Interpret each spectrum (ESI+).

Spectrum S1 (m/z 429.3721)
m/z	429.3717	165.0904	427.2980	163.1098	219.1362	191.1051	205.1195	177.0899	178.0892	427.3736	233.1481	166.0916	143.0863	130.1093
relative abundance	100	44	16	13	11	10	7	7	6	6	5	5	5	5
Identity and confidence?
Fragments: 165.0904 C10H13O2+, 163.1098 C11H15O+. Tentative composition C29H49O2+. Confidence 0.88. Eluted at 548 s.

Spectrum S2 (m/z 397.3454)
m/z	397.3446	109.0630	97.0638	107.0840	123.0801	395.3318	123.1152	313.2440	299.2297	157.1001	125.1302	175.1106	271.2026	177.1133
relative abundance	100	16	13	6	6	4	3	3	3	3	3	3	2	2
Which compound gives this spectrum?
Tentative composition C28H45O+. Class: Steroids and steroid derivatives. Confidence 0.60. Eluted at 548 s.
Ranked candidates for C28H44O [M+H]+: C=CC(C)CCCC(C)C1CCC2C3CCC4=CC(=O)CCC4(C)C3CCC12C: 0.14; CC(C)=C(C)CCC(C)C1CCC2C3CCC4=CC(=O)CCC4(C)C3CCC12C: 0.11; CC(C)C(C)C=CC(C)C1CCC2C3CCC4=CC(=O)CCC4(C)C3CCC12C: 0.08; C=C(C)C(C)CCC(C)C1CCC2C3CCC4=CC(=O)CCC4(C)C3CCC12C: 0.07; not listed: 0.60

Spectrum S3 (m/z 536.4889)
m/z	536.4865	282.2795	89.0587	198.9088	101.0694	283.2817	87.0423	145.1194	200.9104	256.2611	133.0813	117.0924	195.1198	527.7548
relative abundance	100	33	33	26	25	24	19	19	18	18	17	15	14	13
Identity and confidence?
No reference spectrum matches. No formula scored well. Small ions: 101.0694 C4H9N2O+, 89.0587 C4H9O2+. Eluted at 549 s.

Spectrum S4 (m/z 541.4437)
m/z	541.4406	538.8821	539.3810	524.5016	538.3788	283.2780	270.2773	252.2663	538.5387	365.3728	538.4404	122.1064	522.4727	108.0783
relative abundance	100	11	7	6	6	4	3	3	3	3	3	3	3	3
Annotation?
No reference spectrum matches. No formula scored well. Eluted at 549 s.

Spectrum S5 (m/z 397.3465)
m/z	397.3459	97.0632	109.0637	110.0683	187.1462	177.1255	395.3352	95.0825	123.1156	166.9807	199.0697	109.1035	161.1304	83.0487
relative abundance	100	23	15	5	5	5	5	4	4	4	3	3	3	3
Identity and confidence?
Tentative composition C28H45O+. This scan alone may not settle the call. Confidence 0.88. Eluted at 549 s.
Ranked candidates for C28H44O [M+H]+: CC(C)C(C)C=CC(C)C1CCC2C3CCC4=CC(=O)CCC4(C)C3CCC12C: 0.12; C=C(C)C(C)CCC(C)C1CCC2C3CCC4=CC(=O)CCC4(C)C3CCC12C: 0.08; Ergosta-4,24(28)-dien-3-one, C=C(CCC(C)C1CCC2C3CCC4=CC(=O)CCC4(C)C3CCC12C)C(C)C: 0.06; C=CC(C)CCCC(C)C1CCC2C3CCC4=CC(=O)CCC4(C)C3CCC12C: 0.06; CC(C)=C(C)CCC(C)C1CCC2C3CCC4=CC(=O)CCC4(C)C3CCC12C: 0.06; not listed: 0.62

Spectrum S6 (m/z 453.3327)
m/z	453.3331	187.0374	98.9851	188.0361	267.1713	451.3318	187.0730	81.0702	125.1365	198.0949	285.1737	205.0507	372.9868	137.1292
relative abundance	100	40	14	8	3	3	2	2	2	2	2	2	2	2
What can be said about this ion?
Ion formula C30H45O3+; adduct and structure open. This scan alone may not settle the call. Confidence 0.92. Eluted at 554 s.

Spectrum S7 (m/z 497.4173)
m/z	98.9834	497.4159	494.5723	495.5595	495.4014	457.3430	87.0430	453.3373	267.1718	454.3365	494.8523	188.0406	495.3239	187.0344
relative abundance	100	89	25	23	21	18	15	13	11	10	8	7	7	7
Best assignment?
Tentative composition C30H57O5+. This ion alone may not settle the call. Much of the strong signal is not assigned to this ion. Eluted at 554 s.

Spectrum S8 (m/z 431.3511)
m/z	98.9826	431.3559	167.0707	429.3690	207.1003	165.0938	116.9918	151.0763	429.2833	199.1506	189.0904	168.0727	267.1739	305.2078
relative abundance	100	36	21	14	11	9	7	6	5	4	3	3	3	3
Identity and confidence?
Tentative composition C28H47O3+. This scan alone may not settle the call. Much of the strong signal is not assigned to this ion. Eluted at 553 s.

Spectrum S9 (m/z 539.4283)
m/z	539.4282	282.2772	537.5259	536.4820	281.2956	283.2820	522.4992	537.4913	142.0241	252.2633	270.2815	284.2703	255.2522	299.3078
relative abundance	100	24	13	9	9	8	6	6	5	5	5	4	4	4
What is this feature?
Tentative composition C30H60NaO6+. This ion alone may not settle the call. Eluted at 553 s.

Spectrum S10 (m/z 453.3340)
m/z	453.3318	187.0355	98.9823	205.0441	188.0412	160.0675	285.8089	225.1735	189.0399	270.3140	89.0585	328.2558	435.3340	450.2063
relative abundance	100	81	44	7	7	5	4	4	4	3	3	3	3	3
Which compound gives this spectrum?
Ion formula C30H45O3+; adduct and structure open. This scan alone may not settle the call. Much of the strong signal is not assigned to this ion. Eluted at 554 s.

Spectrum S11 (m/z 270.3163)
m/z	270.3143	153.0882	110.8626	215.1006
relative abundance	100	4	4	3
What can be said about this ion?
Tentative composition C18H40N+. This scan alone may not settle the call. Eluted at 552 s.

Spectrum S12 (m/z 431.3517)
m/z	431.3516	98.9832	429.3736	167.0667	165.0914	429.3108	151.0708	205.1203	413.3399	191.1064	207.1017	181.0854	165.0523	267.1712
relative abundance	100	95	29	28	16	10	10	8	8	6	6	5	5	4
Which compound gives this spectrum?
Ion formula C28H47O3+; adduct and structure open. This scan alone may not settle the call. Much of the strong signal is not assigned to this ion. Eluted at 554 s.

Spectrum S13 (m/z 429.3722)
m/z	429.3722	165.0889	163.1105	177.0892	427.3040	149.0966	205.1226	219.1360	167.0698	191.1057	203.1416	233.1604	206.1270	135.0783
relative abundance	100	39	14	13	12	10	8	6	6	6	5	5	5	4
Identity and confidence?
Tentative composition C29H49O2+. Confidence 0.81. Eluted at 548 s.

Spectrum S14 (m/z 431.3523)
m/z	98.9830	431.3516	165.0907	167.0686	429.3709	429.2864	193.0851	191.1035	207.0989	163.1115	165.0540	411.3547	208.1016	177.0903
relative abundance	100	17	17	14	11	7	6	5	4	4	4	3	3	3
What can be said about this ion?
Ion formula C28H47O3+; adduct and structure open. This scan alone may not settle the call. Much of the strong signal is not assigned to this ion. Eluted at 553 s.

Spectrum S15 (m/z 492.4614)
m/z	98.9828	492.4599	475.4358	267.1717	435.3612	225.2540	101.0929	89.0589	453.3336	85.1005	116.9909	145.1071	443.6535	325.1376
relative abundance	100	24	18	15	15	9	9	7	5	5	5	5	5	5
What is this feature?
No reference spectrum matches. No formula scored well. Precursor loses NH3 to 475.4358. Small ions: 89.0589 C4H9O2+. Eluted at 553 s.

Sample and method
Organism: Homo sapiens
Instrument: maXis
Study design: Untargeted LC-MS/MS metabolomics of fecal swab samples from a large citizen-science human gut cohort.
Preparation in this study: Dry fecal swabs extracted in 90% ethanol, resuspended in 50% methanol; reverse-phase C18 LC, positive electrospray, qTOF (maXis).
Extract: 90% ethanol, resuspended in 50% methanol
Clinical group: unhealthy (not otherwise specified)
Material: feces
Title: AmericanGut3K dataset
